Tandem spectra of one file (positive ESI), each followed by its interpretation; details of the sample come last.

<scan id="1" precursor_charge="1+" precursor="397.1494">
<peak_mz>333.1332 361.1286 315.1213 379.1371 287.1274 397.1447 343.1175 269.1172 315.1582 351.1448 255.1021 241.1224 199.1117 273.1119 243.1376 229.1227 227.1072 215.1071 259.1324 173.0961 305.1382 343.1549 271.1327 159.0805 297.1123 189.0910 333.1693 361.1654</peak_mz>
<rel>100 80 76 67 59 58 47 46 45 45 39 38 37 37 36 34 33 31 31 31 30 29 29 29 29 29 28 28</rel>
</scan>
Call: Precursor loses 2 H2O to 361.1286, CH2O2 to 351.1448, 3 H2O to 343.1175, CH2O2 + H2O to 333.1332. It comes off at 4.6 min.

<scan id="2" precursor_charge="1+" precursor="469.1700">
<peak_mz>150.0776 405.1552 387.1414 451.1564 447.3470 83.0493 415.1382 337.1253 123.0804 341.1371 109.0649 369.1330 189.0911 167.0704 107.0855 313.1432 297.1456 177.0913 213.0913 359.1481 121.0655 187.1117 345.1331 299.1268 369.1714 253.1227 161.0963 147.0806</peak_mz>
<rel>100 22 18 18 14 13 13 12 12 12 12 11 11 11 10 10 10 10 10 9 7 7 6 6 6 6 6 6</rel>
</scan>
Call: Best ion formula, uncertain: C22H29O11+. This scan alone may not settle the call. It comes off at 4.6 min.

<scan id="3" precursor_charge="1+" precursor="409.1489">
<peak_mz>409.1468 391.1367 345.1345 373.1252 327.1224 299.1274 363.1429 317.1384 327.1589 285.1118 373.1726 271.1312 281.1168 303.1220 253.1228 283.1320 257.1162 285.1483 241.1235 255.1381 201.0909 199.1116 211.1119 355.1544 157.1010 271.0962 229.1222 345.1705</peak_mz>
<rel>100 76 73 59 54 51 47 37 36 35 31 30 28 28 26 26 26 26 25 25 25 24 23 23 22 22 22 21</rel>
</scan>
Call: Precursor loses HCl to 373.1726, CH2O2 to 363.1429. It comes off at 4.6 min.

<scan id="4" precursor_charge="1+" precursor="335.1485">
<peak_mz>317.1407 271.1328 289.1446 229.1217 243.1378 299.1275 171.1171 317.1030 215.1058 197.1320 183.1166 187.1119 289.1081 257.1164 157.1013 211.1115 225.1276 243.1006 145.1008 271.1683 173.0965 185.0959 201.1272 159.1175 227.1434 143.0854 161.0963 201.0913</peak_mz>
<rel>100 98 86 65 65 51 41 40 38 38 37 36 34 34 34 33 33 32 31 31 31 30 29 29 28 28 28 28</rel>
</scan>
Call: Precursor loses 2 H2O to 299.1275, CH2O2 + H2O to 271.1328, C6H10O5 to 173.0965, C6H8O6 to 159.1175. Fragments with one fitting formula: 171.1171 C13H15+, 143.0854 C11H11+. It comes off at 4.6 min.

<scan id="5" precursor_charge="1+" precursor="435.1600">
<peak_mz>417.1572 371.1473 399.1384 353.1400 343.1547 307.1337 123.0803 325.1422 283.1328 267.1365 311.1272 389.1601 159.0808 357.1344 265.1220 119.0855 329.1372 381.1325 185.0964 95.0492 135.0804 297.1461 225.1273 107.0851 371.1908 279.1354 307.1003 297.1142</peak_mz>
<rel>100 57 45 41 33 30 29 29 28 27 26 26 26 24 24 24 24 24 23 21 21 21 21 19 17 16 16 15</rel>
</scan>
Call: Precursor loses 2 H2O to 399.1384. Fragments with one fitting formula: 135.0804 C9H11O+, 123.0803 C8H11O+, 119.0855 C9H11+, 107.0851 C8H11+, 95.0492 C6H7O+. It comes off at 4.6 min.

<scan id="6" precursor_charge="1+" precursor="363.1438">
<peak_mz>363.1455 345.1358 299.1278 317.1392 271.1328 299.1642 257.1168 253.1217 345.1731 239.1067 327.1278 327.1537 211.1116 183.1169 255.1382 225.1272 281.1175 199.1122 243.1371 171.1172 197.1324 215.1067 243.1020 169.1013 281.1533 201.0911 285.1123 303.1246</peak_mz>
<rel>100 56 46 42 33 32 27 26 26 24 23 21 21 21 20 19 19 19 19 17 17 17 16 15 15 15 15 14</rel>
<assignment>"C19H23O7+ precursor" "" "C18H19O4+ (CH2O2 + H2O lost)" "C18H21O5+ (CH2O2 lost)" "C17H19O3+ (C2H4O4 lost)" "" "C16H17O3+ (C3H6O4 lost)" "C17H17O2+ (C2H6O5 lost)" "" "C16H15O2+ (C3H8O5 lost)" "" "" "C15H15O+ (C4H8O6 lost)" "C14H15+ (C5H8O7 lost)" "C17H19O2+ (C2H4O5 lost)" "C16H17O+ (C3H6O6 lost)" "C18H17O3+ (CH6O4 lost)" "C14H15O+ (C5H8O6 lost)" "C16H19O2+ (C3H4O5 lost)" "C13H15+ (C6H8O7 lost)" "C15H17+ (C4H6O7 lost)" "C14H15O2+ (C5H8O5 lost)" "C15H15O3+ (C4H8O4 lost)" "C13H13+ (C6H10O7 lost)" "" "C13H13O2+ (C6H10O5 lost)" "C17H17O4+ (C2H6O3 lost)" ""</assignment>
</scan>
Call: Composition C19H23O7+; not identified further. May be an in-source fragment. It comes off at 4.6 min.

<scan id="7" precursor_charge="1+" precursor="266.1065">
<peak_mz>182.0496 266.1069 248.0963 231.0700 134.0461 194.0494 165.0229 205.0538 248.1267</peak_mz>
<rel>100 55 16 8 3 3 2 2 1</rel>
<assignment>"C6H8N5S+ (C5H8O lost)" "C11H16N5OS+ precursor" "C11H14N5S+ (H2O lost)" "C11H11N4S+ (H2O + NH3 lost)" "" "" "" "" ""</assignment>
</scan>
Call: Likely CSc1nc(NCC=C(C)CO)c2[nH]cnc2n1 (C11H15N5OS, [M+H]+). Likely class: Imidazopyrimidines. It comes off at 4.7 min.
Candidates for C11H15N5OS [M+H]+, with the chance of each: CSc1nc(NCC=C(C)CO)c2[nH]cnc2n1 (0.80); something else (0.20)

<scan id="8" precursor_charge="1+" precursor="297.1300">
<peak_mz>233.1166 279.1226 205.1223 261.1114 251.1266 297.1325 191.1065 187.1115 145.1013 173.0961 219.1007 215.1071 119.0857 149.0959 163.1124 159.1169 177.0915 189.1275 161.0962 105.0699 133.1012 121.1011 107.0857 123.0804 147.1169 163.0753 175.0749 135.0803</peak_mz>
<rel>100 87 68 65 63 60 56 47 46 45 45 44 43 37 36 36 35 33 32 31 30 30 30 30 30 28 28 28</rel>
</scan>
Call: Fragments with one fitting formula: 159.1169 C12H15+, 147.1169 C11H15+, 135.0803 C9H11O+, 133.1012 C10H13+, 123.0804 C8H11O+, 121.1011 C9H13+, 119.0857 C9H11+, 107.0857 C8H11+, 105.0699 C8H9+. It comes off at 4.7 min.

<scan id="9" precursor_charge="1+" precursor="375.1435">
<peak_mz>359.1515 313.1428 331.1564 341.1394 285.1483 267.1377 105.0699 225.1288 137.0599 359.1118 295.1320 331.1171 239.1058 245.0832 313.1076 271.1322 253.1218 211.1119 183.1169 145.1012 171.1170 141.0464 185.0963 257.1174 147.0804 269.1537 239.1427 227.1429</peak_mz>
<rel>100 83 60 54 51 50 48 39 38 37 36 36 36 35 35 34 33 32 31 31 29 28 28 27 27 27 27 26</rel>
<assignment>"" "C19H21O4+ (CH2O3 lost)" "" "" "C18H21O3+ (C2H2O4 lost)" "C18H19O2+ (C2H4O5 lost)" "C8H9+" "" "C8H9O2+" "C19H19O7+ (CH4 lost)" "" "C18H19O6+ (C2H4O lost)" "C16H15O2+ (C4H8O5 lost)" "" "C18H17O5+ (C2H6O2 lost)" "C17H19O3+ (C3H4O4 lost)" "C17H17O2+ (C3H6O5 lost)" "C15H15O+ (C5H8O6 lost)" "C14H15+ (C6H8O7 lost)" "" "C13H15+" "" "C13H13O+ (C7H10O6 lost)" "C16H17O3+ (C4H6O4 lost)" "C10H11O+" "C18H21O2+ (C2H2O5 lost)" "C17H19O+ (C3H4O6 lost)" "C16H19O+ (C4H4O6 lost)"</assignment>
</scan>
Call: Best ion formula, uncertain: C20H23O7+. Another ion of the same compound would help confirm this. It comes off at 4.7 min.

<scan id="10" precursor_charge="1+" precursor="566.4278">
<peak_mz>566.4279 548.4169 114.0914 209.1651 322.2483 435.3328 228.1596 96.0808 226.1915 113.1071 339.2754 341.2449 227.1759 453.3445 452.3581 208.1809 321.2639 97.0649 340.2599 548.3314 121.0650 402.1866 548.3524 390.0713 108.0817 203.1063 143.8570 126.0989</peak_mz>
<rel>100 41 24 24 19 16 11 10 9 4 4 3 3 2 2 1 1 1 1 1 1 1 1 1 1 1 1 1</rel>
<assignment>"C30H56N5O5+ precursor" "C30H54N5O4+ (H2O lost)" "C6H12NO+" "C12H21N2O+" "C18H32N3O2+" "C24H43N4O3+ (C6H13NO2 lost)" "C12H22NO3+" "C6H10N+" "C12H24N3O+" "C6H13N2+" "C18H35N4O2+" "" "C12H23N2O2+" "C24H45N4O4+ (C6H11NO lost)" "" "" "" "" "" "" "" "" "" "" "" "" "" ""</assignment>
</scan>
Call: Tentatively O=C1CCCCCNC(=O)CCCCCNC(=O)CCCCCNC(=O)CCCCCNC(=O)CCCCCN1 (C30H55N5O5, [M+H]+). It comes off at 4.7 min.
Candidates for C30H55N5O5 [M+H]+, with the chance of each: O=C1CCCCCNC(=O)CCCCCNC(=O)CCCCCNC(=O)CCCCCNC(=O)CCCCCN1 (0.58); something else (0.42)

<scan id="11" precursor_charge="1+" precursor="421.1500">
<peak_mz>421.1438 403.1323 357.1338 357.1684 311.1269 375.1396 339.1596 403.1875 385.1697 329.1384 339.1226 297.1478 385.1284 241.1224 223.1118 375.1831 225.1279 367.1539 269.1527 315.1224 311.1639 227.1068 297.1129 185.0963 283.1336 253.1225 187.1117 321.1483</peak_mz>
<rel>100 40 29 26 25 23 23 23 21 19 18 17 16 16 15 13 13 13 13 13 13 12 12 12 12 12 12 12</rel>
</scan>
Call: Precursor loses 2 H2O to 385.1284, CH2O2 + H2O to 357.1338. It comes off at 4.8 min.

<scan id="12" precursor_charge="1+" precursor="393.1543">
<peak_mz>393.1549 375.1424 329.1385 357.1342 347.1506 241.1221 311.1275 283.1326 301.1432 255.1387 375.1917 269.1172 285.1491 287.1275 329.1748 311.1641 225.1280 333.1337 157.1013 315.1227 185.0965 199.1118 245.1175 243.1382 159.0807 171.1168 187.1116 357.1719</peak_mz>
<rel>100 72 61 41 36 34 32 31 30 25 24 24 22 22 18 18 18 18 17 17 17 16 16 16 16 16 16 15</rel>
<assignment>"C20H25O8+ precursor" "" "C19H21O5+ (CH2O2 + H2O lost)" "C20H21O6+ (2 H2O lost)" "" "C16H17O2+ (C4H8O6 lost)" "C19H19O4+ (CH6O4 lost)" "C18H19O3+ (C2H6O5 lost)" "C18H21O4+ (C2H4O4 lost)" "C17H19O2+ (C3H6O6 lost)" "" "C17H17O3+ (C3H8O5 lost)" "C18H21O3+ (C2H4O5 lost)" "C17H19O4+ (C3H6O4 lost)" "" "" "C16H17O+ (C4H8O7 lost)" "C18H21O6+ (C2H4O2 lost)" "" "C18H19O5+ (C2H6O3 lost)" "C13H13O+" "C14H15O+ (C6H10O7 lost)" "C15H17O3+ (C5H8O5 lost)" "C16H19O2+ (C4H6O6 lost)" "C11H11O+" "C13H15+" "C13H15O+" ""</assignment>
</scan>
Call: Composition C20H25O8+; not identified further. It comes off at 4.8 min.

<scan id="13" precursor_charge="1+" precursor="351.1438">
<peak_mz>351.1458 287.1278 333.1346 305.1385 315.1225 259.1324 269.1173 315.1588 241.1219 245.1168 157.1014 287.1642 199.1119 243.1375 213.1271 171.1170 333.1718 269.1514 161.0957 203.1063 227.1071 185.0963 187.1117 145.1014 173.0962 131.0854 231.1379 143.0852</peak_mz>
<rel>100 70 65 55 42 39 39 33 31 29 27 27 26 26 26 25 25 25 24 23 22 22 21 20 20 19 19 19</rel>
<assignment>"C18H23O7+ precursor" "C17H19O4+ (CH2O2 + H2O lost)" "" "C17H21O5+ (CH2O2 lost)" "C18H19O5+ (2 H2O lost)" "C16H19O3+ (C2H4O4 lost)" "C17H17O3+ (CH6O4 lost)" "" "C16H17O2+ (C2H6O5 lost)" "C15H17O3+ (C3H6O4 lost)" "" "" "C14H15O+ (C4H8O6 lost)" "C16H19O2+ (C2H4O5 lost)" "C15H17O+ (C3H6O6 lost)" "C13H15+ (C5H8O7 lost)" "" "" "C11H13O+ (C7H10O6 lost)" "C13H15O2+ (C5H8O5 lost)" "C15H15O2+ (C3H8O5 lost)" "C13H13O+ (C5H10O6 lost)" "C13H15O+ (C5H8O6 lost)" "" "C12H13O+ (C6H10O6 lost)" "C10H11+" "C15H19O2+ (C3H4O5 lost)" "C11H11+"</assignment>
</scan>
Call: C18H23O7+; most likely C18H22O7 as [M+H]+. No structure assigned. It comes off at 4.8 min.

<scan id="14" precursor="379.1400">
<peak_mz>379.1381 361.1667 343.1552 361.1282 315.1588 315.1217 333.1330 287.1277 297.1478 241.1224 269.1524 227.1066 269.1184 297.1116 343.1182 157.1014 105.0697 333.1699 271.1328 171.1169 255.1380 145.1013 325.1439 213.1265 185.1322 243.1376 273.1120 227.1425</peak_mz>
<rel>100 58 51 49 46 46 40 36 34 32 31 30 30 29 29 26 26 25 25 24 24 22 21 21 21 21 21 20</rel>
<assignment>"C19H23O8+ precursor" "" "" "C19H21O7+ (H2O lost)" "" "" "C18H21O6+ (CH2O2 lost)" "C17H19O4+ (C2H4O4 lost)" "" "C16H17O2+ (C3H6O6 lost)" "" "C15H15O2+ (C4H8O6 lost)" "" "C18H17O4+ (CH6O4 lost)" "C19H19O6+ (2 H2O lost)" "" "C8H9+" "" "C17H19O3+ (C2H4O5 lost)" "C13H15+" "C17H19O2+ (C2H4O6 lost)" "" "" "" "C14H17+ (C5H6O8 lost)" "C16H19O2+ (C3H4O6 lost)" "C16H17O4+ (C3H6O4 lost)" "C16H19O+ (C3H4O7 lost)"</assignment>
</scan>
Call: Composition C19H23O8+; not identified further. It comes off at 4.8 min.

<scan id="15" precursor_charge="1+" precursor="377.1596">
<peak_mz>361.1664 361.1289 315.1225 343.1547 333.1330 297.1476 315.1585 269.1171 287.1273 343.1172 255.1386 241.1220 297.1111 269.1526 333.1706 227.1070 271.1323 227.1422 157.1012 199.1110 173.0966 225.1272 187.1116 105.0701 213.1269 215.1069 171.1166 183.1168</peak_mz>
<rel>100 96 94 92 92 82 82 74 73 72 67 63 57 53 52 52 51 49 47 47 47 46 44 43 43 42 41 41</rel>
<assignment>"" "C19H21O7+ (CH4 lost)" "C18H19O5+ (C2H6O2 lost)" "" "C18H21O6+ (C2H4O lost)" "" "C19H23O4+ (CH2O3 lost)" "C17H17O3+ (C3H8O4 lost)" "C17H19O4+ (C3H6O3 lost)" "C19H19O6+ (CH6O lost)" "C17H19O2+ (C3H6O5 lost)" "C16H17O2+ (C4H8O5 lost)" "" "" "C19H25O5+ (CO2 lost)" "C15H15O2+ (C5H10O5 lost)" "C17H19O3+ (C3H6O4 lost)" "C16H19O+ (C4H6O6 lost)" "" "C14H15O+ (C6H10O6 lost)" "C12H13O+" "C16H17O+ (C4H8O6 lost)" "C13H15O+ (C7H10O6 lost)" "C8H9+" "C15H17O+ (C5H8O6 lost)" "C14H15O2+ (C6H10O5 lost)" "C13H15+" "C14H15+ (C6H10O7 lost)"</assignment>
</scan>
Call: Composition C20H25O7+; not identified further. It comes off at 4.9 min.

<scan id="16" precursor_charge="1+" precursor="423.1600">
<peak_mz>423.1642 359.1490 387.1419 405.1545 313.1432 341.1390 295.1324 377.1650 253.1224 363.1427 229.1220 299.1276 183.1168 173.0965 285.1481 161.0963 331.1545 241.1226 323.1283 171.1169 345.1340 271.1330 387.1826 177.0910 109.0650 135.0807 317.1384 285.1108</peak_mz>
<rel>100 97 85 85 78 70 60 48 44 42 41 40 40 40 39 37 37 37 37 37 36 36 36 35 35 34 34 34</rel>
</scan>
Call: Reads as calcium adduct ion (CaC16H33NO7S+). This scan alone may not settle the call. It comes off at 4.9 min.

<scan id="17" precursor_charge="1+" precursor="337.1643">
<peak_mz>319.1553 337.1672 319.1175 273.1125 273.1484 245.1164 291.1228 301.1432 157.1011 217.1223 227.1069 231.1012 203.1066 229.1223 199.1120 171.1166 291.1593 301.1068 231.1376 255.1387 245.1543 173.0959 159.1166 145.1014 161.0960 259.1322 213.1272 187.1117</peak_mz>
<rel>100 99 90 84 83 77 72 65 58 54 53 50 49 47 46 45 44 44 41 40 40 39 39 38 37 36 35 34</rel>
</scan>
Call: Precursor loses 2 H2O to 301.1432, CH2O2 to 291.1593, C2H6O to 291.1228, CH2O2 + H2O to 273.1484. Fragments with one fitting formula: 171.1166 C13H15+, 159.1166 C12H15+. It comes off at 4.9 min.

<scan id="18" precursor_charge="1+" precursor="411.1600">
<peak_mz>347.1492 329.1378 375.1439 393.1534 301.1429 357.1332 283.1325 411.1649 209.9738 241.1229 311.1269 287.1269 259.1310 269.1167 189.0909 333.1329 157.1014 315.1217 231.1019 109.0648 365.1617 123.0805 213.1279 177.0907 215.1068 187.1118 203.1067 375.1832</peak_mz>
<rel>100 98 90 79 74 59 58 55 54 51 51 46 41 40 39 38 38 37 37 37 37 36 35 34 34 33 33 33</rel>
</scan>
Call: Likely metal adduct ion. It comes off at 5.0 min.

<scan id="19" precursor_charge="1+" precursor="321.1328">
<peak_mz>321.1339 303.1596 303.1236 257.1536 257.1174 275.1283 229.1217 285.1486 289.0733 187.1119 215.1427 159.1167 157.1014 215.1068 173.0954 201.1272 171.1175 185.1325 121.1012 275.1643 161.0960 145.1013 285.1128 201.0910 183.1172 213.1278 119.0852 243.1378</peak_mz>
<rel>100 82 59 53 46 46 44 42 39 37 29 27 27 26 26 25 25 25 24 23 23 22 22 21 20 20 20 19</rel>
<assignment>"C17H21O6+ precursor" "" "C17H19O5+ (H2O lost)" "" "C16H17O3+ (CH2O2 + H2O lost)" "C16H19O4+ (CH2O2 lost)" "C15H17O2+ (C2H4O4 lost)" "" "" "C13H15O+ (C4H6O5 lost)" "C15H19O+ (C2H2O5 lost)" "C12H15+ (C5H6O6 lost)" "" "C14H15O2+ (C3H6O4 lost)" "C12H13O+ (C5H8O5 lost)" "C14H17O+ (C3H4O5 lost)" "C13H15+ (C4H6O6 lost)" "C14H17+ (C3H4O6 lost)" "C9H13+" "" "C11H13O+ (C6H8O5 lost)" "" "C17H17O4+ (2 H2O lost)" "C13H13O2+ (C4H8O4 lost)" "C14H15+ (C3H6O6 lost)" "C15H17O+ (C2H4O5 lost)" "C9H11+" "C16H19O2+ (CH2O4 lost)"</assignment>
</scan>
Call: Composition C17H21O6+; not identified further. May be an in-source fragment. It comes off at 5.0 min.

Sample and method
Source given for the study: environmental samples
MS platform: Q Exactive
Method: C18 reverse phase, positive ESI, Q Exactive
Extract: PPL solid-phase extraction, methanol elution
Material: seawater dissolved organic matter
Study: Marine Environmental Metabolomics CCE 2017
